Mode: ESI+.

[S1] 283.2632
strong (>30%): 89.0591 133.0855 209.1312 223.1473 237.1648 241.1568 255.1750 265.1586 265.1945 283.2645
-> Ion formula probably C18H35O2+. It comes off at 9.9 min.

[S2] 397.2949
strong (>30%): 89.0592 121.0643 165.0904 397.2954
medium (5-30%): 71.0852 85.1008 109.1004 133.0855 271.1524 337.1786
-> [M+H]+ of C23H40O5; a weak lead is nonoxynol 4, CCCCCCCCCc1ccc(OCCOCCOCCOCCO)cc1 or something close to it. Likely class: Phenol ethers. (p = 0.51). It comes off at 10.0 min.
Candidates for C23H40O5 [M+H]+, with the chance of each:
  0.34 nonoxynol 4, CCCCCCCCCc1ccc(OCCOCCOCCOCCO)cc1
  0.10 CCCCCCC(C)(C)c1ccc(OCCOCCOCCOCCO)cc1
  0.56 other
Annotated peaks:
  71.0852 = C5H11+
  85.1008 = C6H13+
  109.1004 = C8H13+
  121.0643 = C8H9O+
  165.0904 = C10H13O2+
  271.1524 = C14H23O5+
  397.2954 = C23H41O5+ (precursor)

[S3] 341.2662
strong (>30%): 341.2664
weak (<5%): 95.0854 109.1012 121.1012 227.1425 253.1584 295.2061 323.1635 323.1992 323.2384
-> The ion is C18H38NaO4+. This ion alone may not settle the call. It comes off at 10.2 min.

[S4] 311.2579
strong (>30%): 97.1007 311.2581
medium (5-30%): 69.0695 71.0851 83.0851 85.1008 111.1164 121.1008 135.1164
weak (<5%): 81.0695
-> Ion C19H35O3+, likely [M+H-H2O]+ of C19H36O4; structure open. Likely class: Glycerolipids. (p = 0.87). It comes off at 9.6 min.
Annotated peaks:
  69.0695 = C5H9+
  71.0851 = C5H11+
  81.0695 = C6H9+
  83.0851 = C6H11+
  85.1008 = C6H13+
  97.1007 = C7H13+
  111.1164 = C8H15+
  121.1008 = C9H13+
  135.1164 = C10H15+
  311.2581 = C19H35O3+ (precursor)

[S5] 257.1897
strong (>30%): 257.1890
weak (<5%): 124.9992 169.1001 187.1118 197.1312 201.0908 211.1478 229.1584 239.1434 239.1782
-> The ion is C18H25O+. (p = 0.98). It comes off at 9.4 min.
Annotated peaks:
  169.1001 = C13H13+
  187.1118 = C13H15O+
  197.1312 = C15H17+
  211.1478 = C16H19+
  229.1584 = C16H21O+
  239.1782 = C18H23+
  257.1890 = C18H25O+ (precursor)

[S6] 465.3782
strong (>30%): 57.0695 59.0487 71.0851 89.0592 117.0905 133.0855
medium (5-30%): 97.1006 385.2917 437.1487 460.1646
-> [M+H]+ of C25H52O7; a weak lead is CCCCCCCCCCCCCOCCOCCOCCOCCOCCOCCO or something close to it. Likely class: Organooxygen compounds. (p = 0.51). It comes off at 10.3 min.
Candidates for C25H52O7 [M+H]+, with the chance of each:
  0.20 CCCCCCCCCCCCCOCCOCCOCCOCCOCCOCCO
  0.04 CCCCCCCCCCCCOCC(C)OCCOCCOCCOCCOCCO (in silico)
  0.76 other
Annotated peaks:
  57.0695 = C4H9+
  59.0487 = C3H7O+
  71.0851 = C5H11+
  97.1006 = C7H13+
  117.0905 = C6H13O2+

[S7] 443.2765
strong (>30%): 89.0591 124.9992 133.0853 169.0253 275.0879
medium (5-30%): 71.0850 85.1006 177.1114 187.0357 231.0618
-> [M+H]+ of C20H43O8P; a weak lead is CCCCCCCCCCCCOCCOCCOCCOCCOP(=O)(O)O or something close to it. Likely class: Organic phosphoric acids and derivatives. (p = 0.65). It comes off at 9.5 min.
Candidates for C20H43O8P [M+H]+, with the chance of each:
  0.65 CCCCCCCCCCCCOCCOCCOCCOCCOP(=O)(O)O
  0.35 other
Annotated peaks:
  71.0850 = C5H11+
  85.1006 = C6H13+
  89.0591 = C4H9O2+
  124.9992 = C2H6O4P+
  133.0853 = C6H13O3+
  169.0253 = C4H10O5P+
  177.1114 = C8H17O4+
  187.0357 = C4H12O6P+
  231.0618 = C6H16O7P+
  275.0879 = C8H20O8P+

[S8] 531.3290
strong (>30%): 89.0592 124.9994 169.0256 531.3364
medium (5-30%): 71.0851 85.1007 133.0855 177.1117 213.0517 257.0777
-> By mass alone: 133.0855 C6H13O3+, 89.0592 C4H9O2+, 85.1007 C6H13+, 71.0851 C5H11+. Candidate ion formulas, none certain: C29H48NaO7+, score 0.38. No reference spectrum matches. It comes off at 9.6 min.

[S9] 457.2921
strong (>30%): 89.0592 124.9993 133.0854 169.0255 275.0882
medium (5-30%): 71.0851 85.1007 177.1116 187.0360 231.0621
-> [M+H]+ of C21H45O8P; a weak lead is CCCCCCCCCCCCCOCCOCCOCCOCCOP(=O)(O)O or something close to it. Likely class: Organic phosphoric acids and derivatives. (p = 0.51). It comes off at 9.4 min.
Candidates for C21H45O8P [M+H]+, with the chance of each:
  0.32 CCCCCCCCCCCCCOCCOCCOCCOCCOP(=O)(O)O
  0.03 CC(C)CCCCCCCCCCOCCOCCOCCOCCOP(=O)(O)O (in silico)
  0.65 other
Annotated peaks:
  71.0851 = C5H11+
  85.1007 = C6H13+
  89.0592 = C4H9O2+
  124.9993 = C2H6O4P+
  133.0854 = C6H13O3+
  169.0255 = C4H10O5P+
  177.1116 = C8H17O4+
  187.0360 = C4H12O6P+
  231.0621 = C6H16O7P+
  275.0882 = C8H20O8P+

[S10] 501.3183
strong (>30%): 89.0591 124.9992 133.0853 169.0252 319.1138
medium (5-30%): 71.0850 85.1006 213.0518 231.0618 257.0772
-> [M+H]+ of C23H49O9P; a weak lead is CCCCCCCCCCCCCOCCOCCOCCOCCOCCOP(=O)(O)O or something close to it. Likely class: Organic phosphoric acids and derivatives. (p = 0.51). It comes off at 10.1 min.
Candidates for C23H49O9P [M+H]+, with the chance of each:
  0.21 CCCCCCCCCCCCCOCCOCCOCCOCCOCCOP(=O)(O)O
  0.79 other
Annotated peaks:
  71.0850 = C5H11+
  85.1006 = C6H13+
  89.0591 = C4H9O2+
  124.9992 = C2H6O4P+
  133.0853 = C6H13O3+
  169.0252 = C4H10O5P+
  213.0518 = C6H14O6P+
  231.0618 = C6H16O7P+
  257.0772 = C8H18O7P+
  319.1138 = C10H24O9P+

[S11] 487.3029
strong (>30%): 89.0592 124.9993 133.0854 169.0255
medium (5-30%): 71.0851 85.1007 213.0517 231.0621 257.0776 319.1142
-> [M+H]+ of C22H47O9P; a weak lead is CCCCCCCCCCCCOCCOCCOCCOCCOCCOP(=O)(O)O or something close to it. Likely class: Organic phosphoric acids and derivatives. (p = 0.66). It comes off at 9.6 min.
Candidates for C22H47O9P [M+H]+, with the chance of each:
  0.66 CCCCCCCCCCCCOCCOCCOCCOCCOCCOP(=O)(O)O
  0.34 other
Annotated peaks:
  71.0851 = C5H11+
  85.1007 = C6H13+
  89.0592 = C4H9O2+
  124.9993 = C2H6O4P+
  133.0854 = C6H13O3+
  169.0255 = C4H10O5P+
  213.0517 = C6H14O6P+
  231.0621 = C6H16O7P+
  257.0776 = C8H18O7P+
  319.1142 = C10H24O9P+

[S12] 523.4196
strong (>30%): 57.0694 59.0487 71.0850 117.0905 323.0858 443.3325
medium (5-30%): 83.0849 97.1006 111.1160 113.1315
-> Ion formula probably C28H59O8+. Likely class: Organooxygen compounds. (p = 0.73). It comes off at 10.6 min.
Annotated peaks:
  57.0694 = C4H9+
  59.0487 = C3H7O+
  71.0850 = C5H11+
  83.0849 = C6H11+
  97.1006 = C7H13+
  111.1160 = C8H15+
  113.1315 = C8H17+
  117.0905 = C6H13O2+

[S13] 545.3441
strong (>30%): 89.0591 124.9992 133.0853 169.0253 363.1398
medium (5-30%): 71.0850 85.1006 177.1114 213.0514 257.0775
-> [M+H]+ of C25H53O10P; a weak lead is CCCCCCCCCCCCCOCCOCCOCCOCCOCCOCCOP(=O)(O)O or something close to it. Likely class: Organic phosphoric acids and derivatives. (p = 0.51). It comes off at 10.1 min.
Candidates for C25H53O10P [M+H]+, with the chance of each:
  0.18 CCCCCCCCCCCCCOCCOCCOCCOCCOCCOCCOP(=O)(O)O
  0.08 CC(C)CCCCCCCCCCOCCOCCOCCOCCOCCOCCOP(=O)(O)O
  0.74 other
Annotated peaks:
  71.0850 = C5H11+
  85.1006 = C6H13+
  89.0591 = C4H9O2+
  124.9992 = C2H6O4P+
  133.0853 = C6H13O3+
  169.0253 = C4H10O5P+
  177.1114 = C8H17O4+
  213.0514 = C6H14O6P+
  257.0775 = C8H18O7P+
  363.1398 = C12H28O10P+

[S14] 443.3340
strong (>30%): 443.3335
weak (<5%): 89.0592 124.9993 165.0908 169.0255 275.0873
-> The ion is C23H48NaO6+. This ion alone may not settle the call. It comes off at 10.1 min.

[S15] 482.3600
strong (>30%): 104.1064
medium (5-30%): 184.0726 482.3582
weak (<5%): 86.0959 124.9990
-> Likely the lipid LPC O-16:0 (C24H52NO6P, [M+H]+). (p = 0.84). It comes off at 9.5 min.
Annotated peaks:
  86.0959 = C5H12N+
  104.1064 = C5H14NO+
  184.0726 = C5H15NO4P+
  482.3582 = C24H53NO6P+ (precursor)

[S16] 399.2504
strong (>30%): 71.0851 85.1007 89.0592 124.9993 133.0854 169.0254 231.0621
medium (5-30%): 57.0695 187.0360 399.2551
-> [M+H]+ of C18H39O7P; a weak lead is 2-[2-(2-dodecoxyethoxy)ethoxy]ethyl dihydrogen phosphate, CCCCCCCCCCCCOCCOCCOCCOP(=O)(O)O or something close to it. Likely class: Organic phosphoric acids and derivatives. (p = 0.51). It comes off at 9.4 min.
Candidates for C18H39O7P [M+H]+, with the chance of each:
  0.39 2-[2-(2-dodecoxyethoxy)ethoxy]ethyl dihydrogen phosphate, CCCCCCCCCCCCOCCOCCOCCOP(=O)(O)O
  0.61 other
Annotated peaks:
  57.0695 = C4H9+
  71.0851 = C5H11+
  85.1007 = C6H13+
  89.0592 = C4H9O2+
  124.9993 = C2H6O4P+
  133.0854 = C6H13O3+
  169.0254 = C4H10O5P+
  187.0360 = C4H12O6P+
  231.0621 = C6H16O7P+

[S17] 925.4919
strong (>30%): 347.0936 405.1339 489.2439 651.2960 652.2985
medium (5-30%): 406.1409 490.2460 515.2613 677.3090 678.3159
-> No confident formula. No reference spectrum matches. It comes off at 10.5 min.

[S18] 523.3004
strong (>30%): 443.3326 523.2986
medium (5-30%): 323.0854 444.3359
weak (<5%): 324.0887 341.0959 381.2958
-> Ion C23H49NaO9P+, likely [M+Na]+ of C23H49O9P; structure open. Likely class: Organic phosphoric acids and derivatives. (p = 0.84). It comes off at 9.7 min.
Candidates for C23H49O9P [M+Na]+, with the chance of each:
  0.32 CCCCCCCCCCCCCOCCOCCOCCOCCOCCOP(=O)(O)O
  0.05 CC(C)CCCCCCCCCCOCCOCCOCCOCCOCCOP(=O)(O)O (in silico)
  0.63 other
Annotated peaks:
  323.0854 = C10H21NaO8P+
  341.0959 = C10H23NaO9P+
  381.2958 = C21H42NaO4+
  443.3326 = C23H48NaO6+
  523.2986 = C23H49NaO9P+ (precursor)

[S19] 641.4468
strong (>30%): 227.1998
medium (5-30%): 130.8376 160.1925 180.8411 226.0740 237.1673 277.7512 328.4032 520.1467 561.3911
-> Likely CCCCCCCCCCCC(=O)OCCOCCOCCOCCOCCOCCOCCOCCOCCOCCO or a close isomer (C32H64O12, [M+H]+). Likely class: Fatty Acyls. This scan alone may not settle the call. (p = 0.73). It comes off at 9.7 min.
Candidates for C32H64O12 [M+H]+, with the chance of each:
  0.73 CCCCCCCCCCCC(=O)OCCOCCOCCOCCOCCOCCOCCOCCOCCOCCO
  0.27 other
Annotated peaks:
  227.1998 = C14H27O2+

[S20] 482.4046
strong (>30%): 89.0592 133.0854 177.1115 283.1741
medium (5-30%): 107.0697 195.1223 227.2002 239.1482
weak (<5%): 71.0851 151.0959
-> Ion C25H56NO7+, likely [M+NH4]+ of C25H52O7; structure open. Likely class: Organooxygen compounds. (p = 0.89). It comes off at 10.4 min.
Candidates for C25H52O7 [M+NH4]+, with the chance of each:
  0.27 CCCCCCCCCCCCCOCCOCCOCCOCCOCCOCCO
  0.08 CCCCCCCCCCCC(C)OCCOCCOCCOCCOCCOCCO (in silico)
  0.65 other
Annotated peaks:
  71.0851 = C5H11+
  107.0697 = C4H11O3+
  151.0959 = C6H15O4+
  195.1223 = C8H19O5+
  227.2002 = C14H27O2+
  239.1482 = C10H23O6+
  283.1741 = C12H27O7+

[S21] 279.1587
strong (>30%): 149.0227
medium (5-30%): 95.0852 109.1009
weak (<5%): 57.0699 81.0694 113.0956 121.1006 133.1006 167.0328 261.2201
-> Ion C16H23O4+, likely [M+H]+ of C16H22O4; structure open. Likely class: Benzene and substituted derivatives. (p = 0.95). It comes off at 9.7 min.
Candidates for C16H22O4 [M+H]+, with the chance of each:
  0.30 Dibutyl phthalate, CCCCOC(=O)c1ccccc1C(=O)OCCCC
  0.07 Diisobutyl phthalate, CC(C)COC(=O)c1ccccc1C(=O)OCC(C)C
  0.05 MEHP, CCCCC(CC)COC(=O)c1ccccc1C(=O)O
  0.58 other
Annotated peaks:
  81.0694 = C6H9+
  95.0852 = C7H11+
  109.1009 = C8H13+
  113.0956 = C7H13O+
  149.0227 = C8H5O3+
  167.0328 = C8H7O4+

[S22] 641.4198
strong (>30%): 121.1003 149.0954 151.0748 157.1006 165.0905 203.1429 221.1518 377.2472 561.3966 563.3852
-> Ion C42H57O5+, likely [M+H]+ of C42H56O5; structure open. This scan alone may not settle the call. (p = 0.72). It comes off at 9.4 min.
Candidates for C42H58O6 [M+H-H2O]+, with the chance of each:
  0.18 Fucoxanthin, CC(=O)OC1CC(C)(C)C(=C=CC(C)=CC=CC(C)=CC=CC=C(C)C=CC=C(C)C(=O)CC23OC2(C)CC(O)CC3(C)C)C(C)(O)C1
  0.82 other
Annotated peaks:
  121.1003 = C9H13+
  149.0954 = C10H13O+
  151.0748 = C9H11O2+
  157.1006 = C12H13+
  165.0905 = C10H13O2+
  203.1429 = C14H19O+
  221.1518 = C14H21O2+
  377.2472 = C26H33O2+
  563.3852 = C40H51O2+

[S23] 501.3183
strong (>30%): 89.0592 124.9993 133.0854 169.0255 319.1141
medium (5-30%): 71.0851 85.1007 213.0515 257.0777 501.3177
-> [M+H]+ of C23H49O9P; a weak lead is CCCCCCCCCCCCCOCCOCCOCCOCCOCCOP(=O)(O)O or something close to it. Likely class: Organic phosphoric acids and derivatives. (p = 0.51). It comes off at 9.5 min.
Candidates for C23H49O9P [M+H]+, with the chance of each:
  0.21 CCCCCCCCCCCCCOCCOCCOCCOCCOCCOP(=O)(O)O
  0.79 other
Annotated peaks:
  71.0851 = C5H11+
  85.1007 = C6H13+
  89.0592 = C4H9O2+
  124.9993 = C2H6O4P+
  133.0854 = C6H13O3+
  169.0255 = C4H10O5P+
  213.0515 = C6H14O6P+
  257.0777 = C8H18O7P+
  319.1141 = C10H24O9P+
  501.3177 = C23H50O9P+ (precursor)

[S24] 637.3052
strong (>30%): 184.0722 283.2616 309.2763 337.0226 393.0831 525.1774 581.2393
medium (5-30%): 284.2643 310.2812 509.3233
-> No confident formula. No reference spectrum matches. It comes off at 10.5 min.

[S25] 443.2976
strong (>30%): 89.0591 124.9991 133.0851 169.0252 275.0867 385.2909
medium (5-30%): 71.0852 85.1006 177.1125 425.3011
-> [M+Na]+ of C22H44O7; a weak lead is 3,6,9,12,15-Pentaoxaheptacosanoicacid, CCCCCCCCCCCCOCCOCCOCCOCCOCC(=O)O or something close to it. This scan alone may not settle the call. (p = 0.64). It comes off at 10.0 min.
Candidates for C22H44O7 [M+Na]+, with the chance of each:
  0.64 3,6,9,12,15-Pentaoxaheptacosanoicacid, CCCCCCCCCCCCOCCOCCOCCOCCOCC(=O)O
  0.36 other
Annotated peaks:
  71.0852 = C5H11+
  85.1006 = C6H13+
  89.0591 = C4H9O2+
  133.0851 = C6H13O3+
  385.2909 = C20H42NaO5+

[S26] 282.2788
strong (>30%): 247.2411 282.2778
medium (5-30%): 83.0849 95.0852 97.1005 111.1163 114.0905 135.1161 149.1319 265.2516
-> A weak lead: FA 18:1 amide, C18H35NO, [M+H]+. (p = 0.51). It comes off at 10.6 min.
Annotated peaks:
  83.0849 = C6H11+
  95.0852 = C7H11+
  97.1005 = C7H13+
  111.1163 = C8H15+
  114.0905 = C6H12NO+
  135.1161 = C10H15+
  149.1319 = C11H17+
  247.2411 = C18H31+
  265.2516 = C18H33O+
  282.2778 = C18H36NO+ (precursor)

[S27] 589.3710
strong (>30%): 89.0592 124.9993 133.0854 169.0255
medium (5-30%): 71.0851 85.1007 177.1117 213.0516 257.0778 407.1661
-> Ion C27H58O11P+, likely [M+H]+ of C27H57O11P; structure open. Likely class: Organic phosphoric acids and derivatives. (p = 0.80). It comes off at 9.7 min.
Candidates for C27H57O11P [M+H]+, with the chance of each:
  0.06 CCCCCCCCCCCCCOCCOCCOCCOCCOCCOCCOCCOP(=O)(O)O (in silico)
  0.04 CC(C)CCCCCCCCCCOCCOCCOCCOCCOCCOCCOCCOP(=O)(O)O (in silico)
  0.90 other
Annotated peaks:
  71.0851 = C5H11+
  85.1007 = C6H13+
  89.0592 = C4H9O2+
  124.9993 = C2H6O4P+
  133.0854 = C6H13O3+
  169.0255 = C4H10O5P+
  177.1117 = C8H17O4+
  213.0516 = C6H14O6P+
  257.0778 = C8H18O7P+
  407.1661 = C14H32O11P+

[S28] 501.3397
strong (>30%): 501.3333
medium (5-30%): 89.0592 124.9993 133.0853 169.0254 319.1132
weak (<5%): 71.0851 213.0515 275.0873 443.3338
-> By mass alone: 133.0853 C6H13O3+, 89.0592 C4H9O2+, 71.0851 C5H11+. No confident formula. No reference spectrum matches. It comes off at 10.3 min.

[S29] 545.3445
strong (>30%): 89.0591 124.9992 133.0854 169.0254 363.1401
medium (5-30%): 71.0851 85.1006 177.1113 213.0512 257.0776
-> [M+H]+ of C25H53O10P; a weak lead is CCCCCCCCCCCCCOCCOCCOCCOCCOCCOCCOP(=O)(O)O or something close to it. Likely class: Organic phosphoric acids and derivatives. (p = 0.51). It comes off at 9.5 min.
Candidates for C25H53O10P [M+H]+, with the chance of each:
  0.18 CCCCCCCCCCCCCOCCOCCOCCOCCOCCOCCOP(=O)(O)O
  0.08 CC(C)CCCCCCCCCCOCCOCCOCCOCCOCCOCCOP(=O)(O)O
  0.74 other
Annotated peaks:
  71.0851 = C5H11+
  85.1006 = C6H13+
  89.0591 = C4H9O2+
  124.9992 = C2H6O4P+
  133.0854 = C6H13O3+
  169.0254 = C4H10O5P+
  177.1113 = C8H17O4+
  213.0512 = C6H14O6P+
  257.0776 = C8H18O7P+
  363.1401 = C12H28O10P+

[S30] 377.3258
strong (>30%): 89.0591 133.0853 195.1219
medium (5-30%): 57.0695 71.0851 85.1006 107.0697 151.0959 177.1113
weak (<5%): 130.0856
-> [M+H]+ of C21H44O5; a weak lead is 2-[2-[2-(2-tridecoxyethoxy)ethoxy]ethoxy]ethanol, CCCCCCCCCCCCCOCCOCCOCCOCCO or something close to it. Likely class: Organooxygen compounds. (p = 0.58). It comes off at 10.3 min.
Candidates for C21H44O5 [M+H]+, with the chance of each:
  0.58 2-[2-[2-(2-tridecoxyethoxy)ethoxy]ethoxy]ethanol, CCCCCCCCCCCCCOCCOCCOCCOCCO
  0.42 other
Annotated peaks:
  57.0695 = C4H9+
  71.0851 = C5H11+
  85.1006 = C6H13+
  107.0697 = C4H11O3+
  151.0959 = C6H15O4+
  195.1219 = C8H19O5+

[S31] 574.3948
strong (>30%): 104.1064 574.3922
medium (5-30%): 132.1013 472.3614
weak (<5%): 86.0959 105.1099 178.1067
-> Candidate ion formulas, none certain: C30H56NO9+, score 0.82. Assuming C30H56NO9+: fragments: 472.3614 C26H50NO6+, 132.1013 C6H14NO2+, 104.1064 C5H14NO+. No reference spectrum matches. It comes off at 9.4 min.

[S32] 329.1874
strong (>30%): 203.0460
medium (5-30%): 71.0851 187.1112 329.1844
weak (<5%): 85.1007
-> Ion formula probably C19H30KO2+. This ion alone may not settle the call. (p = 0.64). It comes off at 10.0 min.
Annotated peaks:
  71.0851 = C5H11+
  85.1007 = C6H13+
  187.1112 = C13H15O+
  203.0460 = C10H12KO2+
  329.1844 = C19H30KO2+ (precursor)

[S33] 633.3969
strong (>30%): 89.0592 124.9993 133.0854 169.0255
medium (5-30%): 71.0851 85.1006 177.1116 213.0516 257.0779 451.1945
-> By mass alone: 133.0854 C6H13O3+, 89.0592 C4H9O2+, 85.1006 C6H13+, 71.0851 C5H11+. Candidate ion formulas, none certain: C34H58NaO9+, score 0.27. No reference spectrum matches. It comes off at 10.0 min.

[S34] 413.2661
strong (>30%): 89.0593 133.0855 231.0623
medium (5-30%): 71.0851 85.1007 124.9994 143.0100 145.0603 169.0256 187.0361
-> [M+H]+ of C19H41O7P; a weak lead is 2-[2-(2-tridecoxyethoxy)ethoxy]ethyl dihydrogen phosphate, CCCCCCCCCCCCCOCCOCCOCCOP(=O)(O)O or something close to it. Likely class: Organic phosphoric acids and derivatives. (p = 0.51). It comes off at 9.3 min.
Candidates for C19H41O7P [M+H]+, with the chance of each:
  0.37 2-[2-(2-tridecoxyethoxy)ethoxy]ethyl dihydrogen phosphate, CCCCCCCCCCCCCOCCOCCOCCOP(=O)(O)O
  0.23 CC(C)CCCCCCCCCCOCCOCCOCCOP(=O)(O)O
  0.03 CCCCCCCCCCCCCOP(=O)(O)OCCOCCOCCO
  0.37 other
Annotated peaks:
  71.0851 = C5H11+
  85.1007 = C6H13+
  89.0593 = C4H9O2+
  124.9994 = C2H6O4P+
  133.0855 = C6H13O3+
  143.0100 = C2H8O5P+
  169.0256 = C4H10O5P+
  187.0361 = C4H12O6P+
  231.0623 = C6H16O7P+

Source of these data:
Source given for the study: environmental samples
MS platform: LTQ Orbitrap Elite
Material: seawater or river water
Method: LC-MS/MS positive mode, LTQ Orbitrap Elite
Setting: surf zone
Site: Border Field
Extract: PPL solid-phase extraction
Latitude and longitude as deposited: 32.54 N, 117.13 W
Project: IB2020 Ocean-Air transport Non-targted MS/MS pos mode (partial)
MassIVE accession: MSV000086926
